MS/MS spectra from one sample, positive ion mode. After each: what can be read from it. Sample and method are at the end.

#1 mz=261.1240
[107.0488:100] (C7H7O+),
[136.0752:66] (C8H10NO+),
[154.0740:36],
[261.1237:35] (C14H17N2O3+ precursor),
[155.0820:35] (C7H11N2O2+),
[197.1283:32],
[113.0714:28] (C5H9N2O+),
[146.0722:24],
[119.0472:23],
[199.0788:21],
[173.0695:20] (C10H9N2O+ (C4H8O2 lost)),
[153.0655:19] (C7H9N2O2+),
[123.0779:19] (C3H11N2O3+),
[147.1076:17],
[156.0744:16],
[116.9677:16],
[141.1037:16] (C7H13N2O+),
[181.1293:16],
[120.0816:16] (C8H10N+),
[91.0517:15] (C2H7N2O2+),
[173.1506:14],
[76.0422:13],
[125.0744:13],
[98.0611:13] (C5H8NO+),
[83.0596:12] (C4H7N2+),
[192.0600:12],
[110.0976:12] (C7H12N+),
[122.0584:12] (C7H8NO+),
[84.9598:12],
[158.0620:11] (C10H8NO+),
[78.0311:11],
[108.0511:11],
[147.0715:11],
[202.0629:11],
[102.9297:11],
[105.0447:11] (C6H5N2+)
Call: [M+H]+ of C14H16N2O3; probably cyclo(tyrosyl-prolyl), O=C1NC(Cc2ccc(O)cc2)C(=O)N2CCCC12 or a near isomer. Class: Carboxylic acids and derivatives. tR 115 s.
Candidates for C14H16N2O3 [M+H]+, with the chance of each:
cyclo(tyrosyl-prolyl), O=C1NC(Cc2ccc(O)cc2)C(=O)N2CCCC12 (0.79)
O=C1NC2CCCN(C2=O)C1Cc1ccc(O)cc1 (0.07)
other (0.14)

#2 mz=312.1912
[199.1100:100],
[116.0684:33],
[200.1165:32] (C12H14N3+),
[153.1037:30] (C8H13N2O+),
[112.1101:29],
[84.0826:20] (C5H10N+),
[83.0614:20] (C4H7N2+),
[113.0695:19] (C5H9N2O+),
[142.0904:18],
[169.1317:17] (C9H17N2O+),
[151.0760:15] (C9H11O2+),
[110.0726:14],
[192.1151:13],
[255.1389:13],
[112.0816:13],
[200.0910:13] (C9H14NO4+),
[255.8702:13],
[195.1501:12] (C11H19N2O+),
[293.1208:12],
[113.1120:12],
[157.0838:12],
[103.0698:11],
[154.1035:11],
[117.0730:11],
[224.1422:11] (C11H18N3O2+ (C4H8O2 lost)),
[176.0108:11],
[136.0778:10],
[226.9561:10],
[142.9829:10],
[126.0507:10],
[180.0955:10],
[193.0905:10],
[84.0425:10] (C4H6NO+),
[110.0225:10] (C5H4NO2+),
[186.0934:10] (C12H12NO+),
[114.0550:10] (C5H8NO2+)
Call: Tentatively Val-pro-pro, CC(C)C(N)C(=O)N1CCCC1C(=O)N1CCCC1C(=O)O or a related isomer (C15H25N3O4, [M+H]+). A better scan would help confirm this. tR 115 s.
Candidates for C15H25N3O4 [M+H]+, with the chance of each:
Val-pro-pro, CC(C)C(N)C(=O)N1CCCC1C(=O)N1CCCC1C(=O)O (0.50)
other (0.50)

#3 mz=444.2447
[244.1304:100] (C10H18N3O4+),
[147.0771:46] (C5H11N2O3+),
[173.1299:40] (C8H17N2O2+),
[245.1295:20],
[130.0484:15],
[86.0985:14],
[227.1038:11] (C10H15N2O4+),
[228.1031:10] (C14H14NO2+),
[139.0880:9] (C7H11N2O+),
[333.0944:9],
[359.1272:8],
[164.0710:8] (C9H10NO2+),
[210.1185:8] (C5H16N5O4+),
[165.1013:8] (C9H13N2O+),
[226.1173:8],
[244.2104:7],
[231.1016:7] (C14H15O3+),
[193.1305:7] (C6H17N4O3+),
[325.0704:7],
[129.1042:7] (C6H13N2O+),
[148.0829:7],
[93.0461:6] (C5H5N2+),
[151.1836:6],
[183.1505:6] (C10H19N2O+),
[104.0854:6],
[320.1772:6],
[130.1113:6],
[261.1203:6] (C9H17N4O5+),
[258.0723:6] (C9H12N3O6+),
[84.0862:6],
[211.1489:6] (C16H19+),
[96.0847:5],
[113.0349:5] (C4H5N2O2+),
[119.9773:5],
[163.0466:5],
[192.1869:5]
Call: Likely formula C19H33N5O7 ([M+H]+, ion C19H34N5O7+). A better scan would help confirm this. tR 117 s.

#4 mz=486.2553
[229.1547:100] (C11H21N2O3+),
[129.0670:64] (C5H9N2O2+),
[341.1817:40] (C15H25N4O5+),
[217.1383:38],
[244.1281:33],
[147.0768:31] (C5H11N2O3+),
[215.1411:28],
[172.0943:23],
[258.1061:23],
[261.1241:22] (C14H17N2O3+),
[305.0420:21],
[130.0505:20] (C5H8NO3+),
[120.0807:19] (C8H10N+),
[167.0841:19] (C13H11+),
[212.1058:19],
[241.0807:17],
[181.0981:17] (C9H13N2O2+),
[218.1371:16],
[209.0920:16] (C10H13N2O3+),
[102.0530:15],
[197.1252:15] (C5H17N4O4+),
[170.1172:15] (C9H16NO2+),
[292.1310:15],
[373.1718:15],
[324.1506:14] (C10H22N5O7+),
[467.2054:14],
[227.1090:14] (C15H15O2+),
[247.1311:14],
[230.1619:14] (C9H20N5O2+),
[342.1823:13],
[158.1345:13],
[170.0209:13] (C5H4N3O4+),
[245.1317:12],
[289.0882:12],
[183.1471:12],
[283.1075:12]
Call: Likely formula C21H35N5O8 ([M+H]+, ion C21H36N5O8+). A better scan would help confirm this. tR 123 s.

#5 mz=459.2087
[261.1233:100] (C14H17N2O3+),
[197.1279:32] (C10H17N2O2+),
[262.1255:22],
[136.0756:21] (C8H10NO+),
[227.0670:17] (C9H11N2O5+),
[155.0815:13] (C7H11N2O2+),
[245.0768:12] (C9H13N2O6+),
[199.0720:11] (C8H11N2O4+),
[217.0796:8],
[233.1301:8],
[107.0493:7] (C7H7O+),
[181.0610:6] (C8H9N2O3+),
[116.0703:5] (C5H10NO2+),
[198.1331:4],
[263.1284:4],
[137.0794:4],
[154.0753:4],
[169.1317:3]
Call: Likely formula C19H30N4O9 ([M+H]+, ion C19H31N4O9+). A better scan would help confirm this. tR 126 s.
Candidates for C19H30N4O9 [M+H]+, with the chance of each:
CC(C)C(NC(=O)C(CC(=O)O)NC(=O)C(N)CCC(=O)O)C(=O)N1CCCC1C(=O)O (in silico) (0.08)
CC(C)C(NC(=O)C(CCC(=O)O)NC(=O)C(N)CC(=O)O)C(=O)N1CCCC1C(=O)O (in silico) (0.04)
other (0.88)

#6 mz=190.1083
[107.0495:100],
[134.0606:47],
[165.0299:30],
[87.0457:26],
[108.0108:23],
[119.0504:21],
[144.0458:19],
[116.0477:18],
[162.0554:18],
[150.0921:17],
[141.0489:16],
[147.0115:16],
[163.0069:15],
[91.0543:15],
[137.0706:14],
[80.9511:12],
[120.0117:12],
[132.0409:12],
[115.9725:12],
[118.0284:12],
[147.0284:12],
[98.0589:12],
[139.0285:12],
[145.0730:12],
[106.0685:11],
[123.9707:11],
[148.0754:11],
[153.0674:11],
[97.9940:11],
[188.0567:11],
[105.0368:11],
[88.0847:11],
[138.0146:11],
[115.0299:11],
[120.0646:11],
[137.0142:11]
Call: Low-mass fragments fit 120.0646 C4H10NO3+, 87.0457 C4H7O2+. Formula: undetermined. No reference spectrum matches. tR 133 s.

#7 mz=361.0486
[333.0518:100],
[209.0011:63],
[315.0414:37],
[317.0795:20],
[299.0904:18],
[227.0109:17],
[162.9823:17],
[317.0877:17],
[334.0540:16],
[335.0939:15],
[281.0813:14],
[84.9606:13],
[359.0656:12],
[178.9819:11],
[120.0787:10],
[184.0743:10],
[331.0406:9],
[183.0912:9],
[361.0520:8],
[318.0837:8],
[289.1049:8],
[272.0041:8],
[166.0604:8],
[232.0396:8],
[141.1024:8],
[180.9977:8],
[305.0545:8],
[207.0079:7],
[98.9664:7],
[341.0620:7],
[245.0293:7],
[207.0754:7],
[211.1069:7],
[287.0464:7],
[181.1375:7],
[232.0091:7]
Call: Neutral losses: CO to 333.0518, CH2O2 to 315.0414, HPO3 to 281.0813. Ranked ion formulas (unconfirmed): C16H13N2O6S+ 0.31. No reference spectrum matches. tR 134 s.

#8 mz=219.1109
[144.0807:100] (C10H10N+ (C2H5NO2 lost)),
[145.0840:24],
[143.0732:20],
[155.0613:11] (C10H7N2+ (C2H8O2 lost)),
[117.0698:11] (C9H9+),
[130.0629:11],
[146.0626:10],
[103.0548:8] (C8H7+),
[118.0655:7] (C8H8N+),
[107.0509:6] (C7H7O+),
[132.0410:6],
[128.0470:6],
[194.9404:6],
[129.0502:5],
[119.0634:5],
[104.0481:4] (C7H6N+),
[127.0571:4],
[85.0830:4],
[113.0583:4] (C6H9O2+),
[189.0557:4],
[72.9423:4],
[106.0662:4] (C7H8N+),
[104.0348:4],
[158.0586:4],
[204.0631:4],
[217.0500:4],
[115.0572:4],
[110.0727:4],
[116.0603:4],
[120.0801:4],
[148.0932:4],
[173.9522:4],
[123.0472:3],
[196.9757:3],
[209.1000:3],
[186.9361:3]
Call: Likely formula C12H14N2O2 ([M+H]+, ion C12H15N2O2+). Class: Indoles and derivatives. tR 137 s.

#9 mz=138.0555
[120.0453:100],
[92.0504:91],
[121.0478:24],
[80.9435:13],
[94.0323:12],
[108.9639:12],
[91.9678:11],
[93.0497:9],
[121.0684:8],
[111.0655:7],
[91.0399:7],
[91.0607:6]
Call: Neutral losses: H2O to 120.0453, CH2O2 to 92.0504. Ranked ion formulas (unconfirmed): C7H8NO2+ 0.97. The first would be C7H7NO2 as [M+H]+. Assuming C7H8NO2+: fragments: 120.0453 C7H6NO+, 92.0504 C6H6N+. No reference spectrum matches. tR 142 s.

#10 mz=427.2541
[217.1177:100] (C9H17N2O4+),
[183.1519:60],
[314.1720:58],
[98.0588:34],
[315.1741:29] (C18H23N2O3+),
[184.1503:26],
[126.0575:25],
[120.1014:22] (C5H14NO2+),
[335.0864:21],
[219.1148:18],
[218.1327:16],
[201.1626:16] (C15H21+),
[326.2272:15],
[283.1068:15] (C11H15N4O5+),
[243.1238:15] (C12H19O5+),
[170.0806:15] (C8H12NO3+),
[223.9923:15],
[233.0851:15] (C14H9N4+),
[125.1107:14],
[170.1298:14] (C8H16N3O+),
[236.0473:14],
[259.0471:14],
[266.7207:14],
[229.0813:14] (C9H13N2O5+),
[249.1111:13],
[102.0572:13],
[331.0640:13],
[299.0659:13],
[277.9687:12],
[358.0713:12],
[182.9935:12],
[212.1403:12] (C10H18N3O2+),
[398.2350:12],
[150.1247:12] (C5H16N3O2+),
[227.1060:12] (C15H15O2+),
[279.1498:12] (C18H19N2O+)
Call: Likely formula C20H34N4O6 ([M+H]+, ion C20H35N4O6+). A better scan would help confirm this. tR 146 s.

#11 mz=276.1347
[120.0812:100] (C8H10N+),
[130.0654:49] (C9H8N+),
[131.0662:28],
[186.0923:24] (C12H12NO+ (C2H6N2O2 lost)),
[231.1102:24] (C13H15N2O2+ (CH3NO lost)),
[165.9953:24],
[121.0833:22],
[181.0733:20],
[232.1154:19],
[149.0230:18] (C8H5O3+),
[187.0818:16],
[137.0955:15] (C9H13O+),
[93.0346:15] (C6H5O+),
[133.0733:15],
[213.0744:15],
[132.0810:15] (C9H10N+),
[87.0429:14],
[163.9947:14],
[186.9786:13],
[91.0702:13],
[120.0187:13],
[164.9886:13],
[147.0909:12] (C9H11N2+),
[168.9238:12],
[84.0426:12] (C4H6NO+),
[101.0556:12],
[115.0494:12] (C4H7N2O2+),
[120.0458:12] (C7H6NO+),
[147.1150:12],
[229.1235:11],
[148.0713:11] (C4H10N3O3+),
[162.9958:11],
[175.0800:11],
[231.0800:11],
[152.9928:11],
[153.0567:11]
Call: Tentatively Alanyl-tryptophan, CC(N)C(=O)NC(Cc1c[nH]c2ccccc12)C(=O)O or a related isomer (C14H17N3O3, [M+H]+). Class: Carboxylic acids and derivatives. A better scan would help confirm this. tR 150 s.
Candidates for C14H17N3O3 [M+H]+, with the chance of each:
Alanyl-tryptophan, CC(N)C(=O)NC(Cc1c[nH]c2ccccc12)C(=O)O (0.61)
other (0.39)

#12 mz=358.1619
[116.0708:100] (C5H10NO2+),
[141.1035:97] (C7H13N2O+),
[197.1293:82] (C10H17N2O2+),
[110.0720:55] (C5H8N3+),
[333.0516:49],
[134.0468:48],
[86.0973:42] (C5H12N+),
[129.1019:41] (C6H13N2O+),
[209.0002:35],
[154.0026:34],
[225.1593:33] (C12H21N2O2+),
[211.1070:32] (C10H15N2O3+),
[142.1090:31],
[172.1048:28],
[158.1191:26] (C8H16NO2+),
[176.1207:26],
[198.1295:26] (C14H16N+),
[140.1057:25] (C8H14NO+),
[130.1000:25],
[209.1251:25],
[245.0588:25] (C12H9N2O4+),
[141.0657:24] (C6H9N2O2+),
[153.1039:24] (C8H13N2O+),
[314.1123:23],
[169.0975:23] (C8H13N2O2+),
[212.0932:23] (C10H14NO4+),
[84.0435:23] (C4H6NO+),
[243.0992:23] (C10H15N2O5+),
[88.0395:21] (C3H6NO2+),
[162.8893:20],
[229.1173:20] (C10H17N2O4+),
[84.0830:20],
[99.0060:19],
[107.0517:19],
[136.0752:19] (C8H10NO+),
[128.1044:19]
Call: Ion formula probably C15H24N3O7+. A better scan would help confirm this. tR 157 s.

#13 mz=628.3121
[244.1657:100] (C11H22N3O3+),
[628.3147:73] (C27H46N7O8S+ precursor),
[314.1161:42],
[104.0524:22] (C4H10NS+),
[130.0847:19],
[226.1551:17] (C11H20N3O2+),
[315.2016:16],
[129.1039:15] (C6H13N2O+),
[245.1684:15],
[147.1142:11] (C6H15N2O2+),
[385.1562:10],
[315.1194:10],
[316.1274:10],
[238.1524:7],
[229.1598:7],
[115.0900:7],
[175.0919:6],
[226.1136:6],
[209.1276:6] (C11H17N2O2+),
[244.7568:6],
[199.0710:6],
[357.1577:5],
[116.0731:5],
[201.1193:5],
[231.1109:5],
[189.0912:5],
[447.8147:5],
[197.1254:5] (C5H17N4O4+),
[180.9932:5],
[421.1779:5],
[439.0954:5],
[123.0406:5],
[316.0985:5],
[482.2270:5],
[148.0888:5],
[180.1037:5]
Call: Likely formula C27H45N7O8S ([M+H]+, ion C27H46N7O8S+). Class: Polypeptides. A better scan would help confirm this. tR 157 s.
Candidates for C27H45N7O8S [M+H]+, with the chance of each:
CSCCC(NC(=O)C(C)NC(=O)C1CCC(=O)N1)C(=O)NC(C)C(=O)N1CCCC1C(=O)NC(CCCCN)C(=O)O (in silico) (0.16)
other (0.84)

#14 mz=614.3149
[247.1115:100] (C18H15O+),
[229.1556:37] (C11H21N2O3+),
[386.1664:24],
[230.1122:19],
[258.1099:19],
[209.0924:19] (C10H13N2O3+),
[369.1760:19],
[368.1549:17],
[212.1039:16] (C9H14N3O3+),
[240.0987:15],
[101.0705:15] (C4H9N2O+),
[241.0843:15],
[596.3058:13] (C26H42N7O9+ (H2O lost)),
[351.1690:12],
[240.1354:10] (C11H18N3O3+),
[150.0604:10],
[195.0774:9] (C9H11N2O3+),
[181.0981:9] (C9H13N2O2+),
[248.1155:9],
[213.0882:9],
[466.2332:8] (C21H32N5O7+),
[129.1025:8] (C6H13N2O+),
[339.2020:8],
[195.1121:7] (C10H15N2O2+),
[208.1097:7],
[387.1692:7],
[147.0745:7],
[84.0452:6] (C4H6NO+),
[132.1018:6] (C6H14NO2+),
[230.1579:6],
[222.1240:6] (C11H16N3O2+),
[275.1314:6],
[286.1393:6],
[274.0918:6],
[223.0710:6],
[376.1548:6]
Call: Likely formula C26H43N7O10 ([M+H]+, ion C26H44N7O10+). Class: Polypeptides. tR 160 s.

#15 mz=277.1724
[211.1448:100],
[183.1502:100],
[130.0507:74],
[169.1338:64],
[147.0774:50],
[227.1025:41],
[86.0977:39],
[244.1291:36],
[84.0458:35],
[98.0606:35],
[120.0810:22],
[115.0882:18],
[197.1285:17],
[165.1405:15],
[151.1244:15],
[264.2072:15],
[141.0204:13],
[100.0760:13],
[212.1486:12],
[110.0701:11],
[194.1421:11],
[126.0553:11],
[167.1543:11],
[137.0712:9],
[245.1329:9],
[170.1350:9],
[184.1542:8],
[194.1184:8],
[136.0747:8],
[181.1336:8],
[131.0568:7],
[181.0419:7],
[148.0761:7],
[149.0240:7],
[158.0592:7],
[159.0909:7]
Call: Low-mass fragments fit 165.1405 C10H17N2+, 151.1244 C9H15N2+, 115.0882 C5H11N2O+, 86.0977 C5H12N+, 84.0458 C4H6NO+. Commonly read as 86.0977 (leucine or isoleucine immonium), 84.0458 (glutamate or glutamine fragment), though other structures fit. Formula: undetermined. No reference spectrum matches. tR 183 s.

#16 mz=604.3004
[227.1031:100] (C10H15N2O4+),
[261.1248:93],
[489.2343:92] (C24H33N4O7+),
[233.1286:92] (C13H17N2O2+),
[197.1293:89] (C10H17N2O2+),
[326.1722:83],
[169.1342:76] (C9H17N2O+),
[136.0768:68] (C8H10NO+),
[604.3001:51] (C29H42N5O9+ precursor),
[360.1927:48],
[345.1321:33],
[116.0706:30] (C5H10NO2+),
[441.2363:30],
[490.2366:26],
[229.1180:23] (C10H17N2O4+),
[201.1242:22] (C9H17N2O3+),
[461.2406:22],
[342.1826:20] (C19H24N3O3+),
[327.1735:18],
[245.1162:17],
[228.1068:16],
[262.1284:16],
[229.1538:16] (C11H21N2O3+),
[217.1203:15],
[314.1716:14],
[244.0938:14] (C9H14N3O5+),
[211.1452:14] (C11H19N2O2+),
[110.0728:13],
[361.1945:11],
[198.1329:11],
[234.1313:11],
[86.0979:11] (C5H12N+),
[170.1370:10],
[327.1254:9],
[209.0925:9] (C10H13N2O3+),
[235.1165:9]
Call: [M+H]+ of C29H41N5O9; probably beta-casochemotide-1, CC(C)C(NC(=O)C1CCCN1C(=O)C(N)Cc1ccc(O)cc1)C(=O)NC(CCC(=O)O)C(=O)N1CCCC1C(=O)O or a near isomer. Class: Polypeptides. tR 187 s.
Candidates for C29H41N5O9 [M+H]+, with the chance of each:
beta-casochemotide-1, CC(C)C(NC(=O)C1CCCN1C(=O)C(N)Cc1ccc(O)cc1)C(=O)NC(CCC(=O)O)C(=O)N1CCCC1C(=O)O (0.72)
other (0.28)

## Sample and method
Source given for the study: environmental samples
Mass spectrometer: maXis
Preparation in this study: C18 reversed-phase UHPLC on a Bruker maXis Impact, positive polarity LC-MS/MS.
Study design: Bacteria isolated from several cave sites were profiled by untargeted LC-MS/MS metabolomics. Samples were run on multi-well plates together with blank and wash runs.
This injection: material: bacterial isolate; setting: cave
Dataset: Cave Bacteria Metabolic Profiling
Tags: Cave Bacteria
